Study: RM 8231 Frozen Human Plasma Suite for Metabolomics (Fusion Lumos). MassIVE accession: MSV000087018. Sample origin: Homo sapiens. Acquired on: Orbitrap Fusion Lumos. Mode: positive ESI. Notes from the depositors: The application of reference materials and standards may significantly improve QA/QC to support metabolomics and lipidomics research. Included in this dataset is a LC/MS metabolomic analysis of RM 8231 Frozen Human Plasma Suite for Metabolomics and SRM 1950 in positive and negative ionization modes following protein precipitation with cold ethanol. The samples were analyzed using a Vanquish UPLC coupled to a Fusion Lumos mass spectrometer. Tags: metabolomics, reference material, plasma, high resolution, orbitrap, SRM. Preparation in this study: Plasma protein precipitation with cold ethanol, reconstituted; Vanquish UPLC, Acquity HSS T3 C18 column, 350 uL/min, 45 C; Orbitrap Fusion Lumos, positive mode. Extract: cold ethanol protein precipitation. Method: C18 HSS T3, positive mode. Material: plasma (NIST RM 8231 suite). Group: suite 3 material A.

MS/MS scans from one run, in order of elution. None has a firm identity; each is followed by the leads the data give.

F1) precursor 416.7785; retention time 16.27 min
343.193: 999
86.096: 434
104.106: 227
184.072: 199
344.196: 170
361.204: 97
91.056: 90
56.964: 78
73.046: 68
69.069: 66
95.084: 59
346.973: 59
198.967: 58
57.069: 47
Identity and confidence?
By mass alone: 104.106 C5H14NO+, 95.084 C7H11+, 86.096 C5H12N+, 69.069 C5H9+. Often a marker: 104.106 (choline); isomers are possible.

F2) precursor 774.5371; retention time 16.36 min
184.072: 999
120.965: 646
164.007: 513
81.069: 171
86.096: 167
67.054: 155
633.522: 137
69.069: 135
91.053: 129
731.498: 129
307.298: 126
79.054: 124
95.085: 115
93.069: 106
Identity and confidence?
Tentative composition C43H78NNaO7P+. Class: Glycerophospholipids.
Peak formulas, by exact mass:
  633.522 C39H72NO3P+•
  307.298 C21H39O+
  164.007 C2H8NNaO4P+
  95.085 C7H11+
  93.069 C7H9+
  91.053 C7H7+
  86.096 C5H12N+
  81.069 C6H9+
  79.054 C6H7+
  69.069 C5H9+
  67.054 C5H7+

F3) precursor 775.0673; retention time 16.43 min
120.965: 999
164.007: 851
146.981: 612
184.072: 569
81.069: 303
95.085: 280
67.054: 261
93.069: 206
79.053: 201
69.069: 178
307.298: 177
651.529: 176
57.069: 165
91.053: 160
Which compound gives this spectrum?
By mass alone: 95.085 C7H11+, 93.069 C7H9+, 91.053 C7H7+, 81.069 C6H9+, 79.053 C6H7+, 69.069 C5H9+, 67.054 C5H7+, 57.069 C4H9+. Often a marker: 91.053 (benzyl or tropylium); isomers are possible.

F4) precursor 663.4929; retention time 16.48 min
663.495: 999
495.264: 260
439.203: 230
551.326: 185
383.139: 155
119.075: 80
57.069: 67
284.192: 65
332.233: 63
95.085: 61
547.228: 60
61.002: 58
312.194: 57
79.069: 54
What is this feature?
By mass alone: 95.085 C7H11+, 57.069 C4H9+.

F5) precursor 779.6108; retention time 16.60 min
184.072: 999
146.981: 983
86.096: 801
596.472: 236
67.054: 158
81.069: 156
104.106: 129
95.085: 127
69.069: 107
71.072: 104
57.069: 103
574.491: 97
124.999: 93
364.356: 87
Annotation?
By mass alone: 104.106 C5H14NO+, 95.085 C7H11+, 86.096 C5H12N+, 81.069 C6H9+, 69.069 C5H9+, 67.054 C5H7+, 57.069 C4H9+.

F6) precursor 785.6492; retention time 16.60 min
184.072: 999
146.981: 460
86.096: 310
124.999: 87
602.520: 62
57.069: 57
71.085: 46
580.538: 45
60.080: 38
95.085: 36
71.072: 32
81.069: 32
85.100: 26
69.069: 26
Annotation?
Likely the lipid SM 40:2;O2 (C45H89N2O6P, [M+H]+).
Peak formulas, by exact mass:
  184.072 C5H15NO4P+
  124.999 C2H6O4P+
  86.096 C5H12N+
  71.085 C5H11+
  57.069 C4H9+

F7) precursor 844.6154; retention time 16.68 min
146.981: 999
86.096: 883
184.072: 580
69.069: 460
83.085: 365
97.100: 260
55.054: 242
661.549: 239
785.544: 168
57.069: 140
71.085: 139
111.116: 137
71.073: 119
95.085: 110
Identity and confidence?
By mass alone: 111.116 C8H15+, 97.100 C7H13+, 95.085 C7H11+, 86.096 C5H12N+, 83.085 C6H11+, 71.085 C5H11+, 69.069 C5H9+, 57.069 C4H9+, 55.054 C4H7+.

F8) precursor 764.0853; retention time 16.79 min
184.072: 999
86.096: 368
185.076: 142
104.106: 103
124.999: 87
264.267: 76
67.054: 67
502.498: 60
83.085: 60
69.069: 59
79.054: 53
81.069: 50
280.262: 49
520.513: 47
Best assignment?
By mass alone: 104.106 C5H14NO+, 86.096 C5H12N+, 83.085 C6H11+, 81.069 C6H9+, 79.054 C6H7+, 69.069 C5H9+, 67.054 C5H7+.

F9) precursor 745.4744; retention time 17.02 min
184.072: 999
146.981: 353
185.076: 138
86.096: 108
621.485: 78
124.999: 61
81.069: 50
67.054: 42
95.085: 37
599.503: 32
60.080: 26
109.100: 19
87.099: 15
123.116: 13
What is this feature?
By mass alone: 86.096 C5H12N+, 81.069 C6H9+.

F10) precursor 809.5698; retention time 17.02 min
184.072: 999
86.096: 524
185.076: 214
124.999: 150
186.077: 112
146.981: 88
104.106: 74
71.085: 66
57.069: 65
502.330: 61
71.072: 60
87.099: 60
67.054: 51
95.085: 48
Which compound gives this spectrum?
By mass alone: 104.106 C5H14NO+, 86.096 C5H12N+, 71.085 C5H11+, 67.054 C5H7+, 57.069 C4H9+.

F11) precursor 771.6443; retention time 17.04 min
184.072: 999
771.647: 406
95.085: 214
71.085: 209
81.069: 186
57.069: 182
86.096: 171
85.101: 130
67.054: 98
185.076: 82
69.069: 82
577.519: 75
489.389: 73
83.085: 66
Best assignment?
By mass alone: 95.085 C7H11+, 86.096 C5H12N+, 85.101 C6H13+, 83.085 C6H11+, 81.069 C6H9+, 71.085 C5H11+, 69.069 C5H9+, 67.054 C5H7+, 57.069 C4H9+.

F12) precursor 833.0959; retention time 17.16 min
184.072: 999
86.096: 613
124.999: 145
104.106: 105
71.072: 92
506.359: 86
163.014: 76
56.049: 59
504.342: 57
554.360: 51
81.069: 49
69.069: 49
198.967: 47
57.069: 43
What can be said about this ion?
By mass alone: 104.106 C5H14NO+, 86.096 C5H12N+, 56.049 C3H6N+.

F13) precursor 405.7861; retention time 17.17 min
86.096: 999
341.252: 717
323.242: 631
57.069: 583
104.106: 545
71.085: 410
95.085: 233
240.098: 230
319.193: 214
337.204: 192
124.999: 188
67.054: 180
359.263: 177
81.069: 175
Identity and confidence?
By mass alone: 104.106 C5H14NO+, 95.085 C7H11+, 86.096 C5H12N+, 81.069 C6H9+, 71.085 C5H11+, 67.054 C5H7+, 57.069 C4H9+. Often a marker: 104.106 (choline); isomers are possible.

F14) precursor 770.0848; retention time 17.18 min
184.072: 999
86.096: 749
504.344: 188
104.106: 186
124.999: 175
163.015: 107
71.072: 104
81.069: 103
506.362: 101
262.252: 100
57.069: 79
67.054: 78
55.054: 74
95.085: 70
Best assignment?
By mass alone: 104.106 C5H14NO+, 95.085 C7H11+, 86.096 C5H12N+, 81.069 C6H9+, 67.054 C5H7+, 57.069 C4H9+, 55.054 C4H7+. Often a marker: 104.106 (choline); isomers are possible.

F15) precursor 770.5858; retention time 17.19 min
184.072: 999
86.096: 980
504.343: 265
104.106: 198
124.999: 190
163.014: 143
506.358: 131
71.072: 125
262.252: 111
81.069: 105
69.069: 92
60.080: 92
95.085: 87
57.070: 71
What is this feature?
By mass alone: 104.106 C5H14NO+, 95.085 C7H11+, 86.096 C5H12N+, 81.069 C6H9+, 69.069 C5H9+, 60.080 C3H10N+, 57.070 C4H9+. Often a marker: 104.106 (choline); isomers are possible.

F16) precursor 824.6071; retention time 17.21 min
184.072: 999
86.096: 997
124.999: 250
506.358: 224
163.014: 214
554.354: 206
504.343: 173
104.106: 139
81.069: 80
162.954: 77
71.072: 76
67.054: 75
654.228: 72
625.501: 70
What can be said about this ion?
By mass alone: 104.106 C5H14NO+, 86.096 C5H12N+, 81.069 C6H9+, 67.054 C5H7+.

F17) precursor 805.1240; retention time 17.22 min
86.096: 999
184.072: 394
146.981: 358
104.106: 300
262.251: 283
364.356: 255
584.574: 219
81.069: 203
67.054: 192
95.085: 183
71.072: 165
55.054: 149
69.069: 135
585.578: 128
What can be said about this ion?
By mass alone: 104.106 C5H14NO+, 95.085 C7H11+, 86.096 C5H12N+, 81.069 C6H9+, 69.069 C5H9+, 67.054 C5H7+, 55.054 C4H7+. Often a marker: 104.106 (choline); isomers are possible.

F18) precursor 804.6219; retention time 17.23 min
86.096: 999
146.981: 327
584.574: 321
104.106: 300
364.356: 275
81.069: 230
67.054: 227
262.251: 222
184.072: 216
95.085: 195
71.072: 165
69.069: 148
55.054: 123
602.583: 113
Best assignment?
By mass alone: 104.106 C5H14NO+, 95.085 C7H11+, 86.096 C5H12N+, 81.069 C6H9+, 69.069 C5H9+, 67.054 C5H7+, 55.054 C4H7+. Often a marker: 104.106 (choline); isomers are possible.

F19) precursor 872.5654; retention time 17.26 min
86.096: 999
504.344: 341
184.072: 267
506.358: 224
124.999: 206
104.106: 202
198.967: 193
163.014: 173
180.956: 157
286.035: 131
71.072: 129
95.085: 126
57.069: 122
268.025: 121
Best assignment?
By mass alone: 104.106 C5H14NO+, 95.085 C7H11+, 86.096 C5H12N+, 57.069 C4H9+. Often a marker: 104.106 (choline); isomers are possible.

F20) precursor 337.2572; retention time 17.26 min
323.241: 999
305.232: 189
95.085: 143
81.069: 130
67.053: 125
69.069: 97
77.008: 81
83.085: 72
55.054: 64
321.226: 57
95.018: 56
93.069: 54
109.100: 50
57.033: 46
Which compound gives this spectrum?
Tentative composition C17H37O6+.
Peak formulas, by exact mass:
  323.241 C16H35O6+ (loss of CH2)
  321.226 C16H33O6+ (loss of CH4)
  109.100 C8H13+
  95.085 C7H11+
  93.069 C7H9+
  83.085 C6H11+
  81.069 C6H9+
  69.069 C5H9+
  67.053 C5H7+
  57.033 C3H5O+
  55.054 C4H7+

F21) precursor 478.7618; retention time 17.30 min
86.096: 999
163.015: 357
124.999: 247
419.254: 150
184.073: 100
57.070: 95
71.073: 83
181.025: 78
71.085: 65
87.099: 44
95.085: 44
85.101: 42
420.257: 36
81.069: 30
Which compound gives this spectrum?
By mass alone: 86.096 C5H12N+, 71.085 C5H11+, 57.070 C4H9+.

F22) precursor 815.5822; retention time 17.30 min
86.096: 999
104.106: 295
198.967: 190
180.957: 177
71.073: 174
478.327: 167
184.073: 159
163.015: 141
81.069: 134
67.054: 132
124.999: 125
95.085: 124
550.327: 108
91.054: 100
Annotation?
By mass alone: 104.106 C5H14NO+, 95.085 C7H11+, 91.054 C7H7+, 86.096 C5H12N+, 81.069 C6H9+, 67.054 C5H7+. Often a marker: 104.106 (choline); isomers are possible.

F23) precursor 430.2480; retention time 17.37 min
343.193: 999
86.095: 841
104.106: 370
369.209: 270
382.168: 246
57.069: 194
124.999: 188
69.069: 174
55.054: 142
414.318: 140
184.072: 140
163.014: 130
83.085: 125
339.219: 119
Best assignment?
By mass alone: 104.106 C5H14NO+, 86.095 C5H12N+, 83.085 C6H11+, 69.069 C5H9+, 57.069 C4H9+, 55.054 C4H7+. Often a marker: 104.106 (choline); isomers are possible.

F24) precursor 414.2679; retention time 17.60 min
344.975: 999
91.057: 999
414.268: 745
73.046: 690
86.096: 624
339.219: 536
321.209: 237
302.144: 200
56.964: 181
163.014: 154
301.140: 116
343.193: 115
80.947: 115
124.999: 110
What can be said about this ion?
By mass alone: 86.096 C5H12N+.

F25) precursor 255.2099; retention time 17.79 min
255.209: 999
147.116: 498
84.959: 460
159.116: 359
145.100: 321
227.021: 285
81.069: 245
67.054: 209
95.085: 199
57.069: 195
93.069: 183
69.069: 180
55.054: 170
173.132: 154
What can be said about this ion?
Tentative composition C19H27+.
Possible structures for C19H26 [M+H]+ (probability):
  CC12C=CCC1C1=CC=C3CCCCC3(C)C1CC2 (0.14)
  not listed (0.86)
Peak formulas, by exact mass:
  255.209 C19H27+ (precursor)
  173.132 C13H17+ (loss of C6H10)
  159.116 C12H15+ (loss of C7H12)
  147.116 C11H15+
  145.100 C11H13+
  95.085 C7H11+
  93.069 C7H9+
  81.069 C6H9+
  69.069 C5H9+
  67.054 C5H7+
  57.069 C4H9+
  55.054 C4H7+

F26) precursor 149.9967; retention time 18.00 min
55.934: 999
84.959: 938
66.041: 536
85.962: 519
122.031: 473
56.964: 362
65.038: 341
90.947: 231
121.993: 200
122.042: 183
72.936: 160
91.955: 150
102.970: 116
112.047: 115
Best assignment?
Likely inorganic or metal-containing ion.

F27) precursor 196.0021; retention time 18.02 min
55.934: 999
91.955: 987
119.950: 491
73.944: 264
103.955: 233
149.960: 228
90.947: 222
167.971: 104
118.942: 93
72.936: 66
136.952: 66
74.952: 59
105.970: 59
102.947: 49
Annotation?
Likely inorganic or metal-containing ion.

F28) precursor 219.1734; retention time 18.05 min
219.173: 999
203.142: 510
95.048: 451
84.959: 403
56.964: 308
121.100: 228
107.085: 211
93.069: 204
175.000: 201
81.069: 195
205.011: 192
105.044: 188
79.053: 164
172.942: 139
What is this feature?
Composition C15H23O+; not identified further. A better scan would help confirm this.
Possible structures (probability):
  3,5-Di-tert-butyl-4-hydroxybenzyl alcohol, CC(C)(C)c1cc(CO)cc(C(C)(C)C)c1O as [M+H-H2O]+ (0.18)
  Muurolladie-3-One, CC1=CC2C(CC1=O)C(C)=CCC2C(C)C as [M+H]+ (0.04)
  not listed (0.78)
Peak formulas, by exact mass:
  219.173 C15H23O+ (precursor)
  203.142 C14H19O+ (loss of CH4)
  121.100 C9H13+ (loss of C6H10O)
  107.085 C8H11+
  95.048 C6H7O+
  93.069 C7H9+
  81.069 C6H9+
  79.053 C6H7+

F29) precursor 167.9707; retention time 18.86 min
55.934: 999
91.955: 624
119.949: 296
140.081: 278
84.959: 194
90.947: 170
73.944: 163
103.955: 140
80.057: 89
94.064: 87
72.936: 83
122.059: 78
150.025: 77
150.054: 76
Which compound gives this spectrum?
Likely inorganic or metal-containing ion.
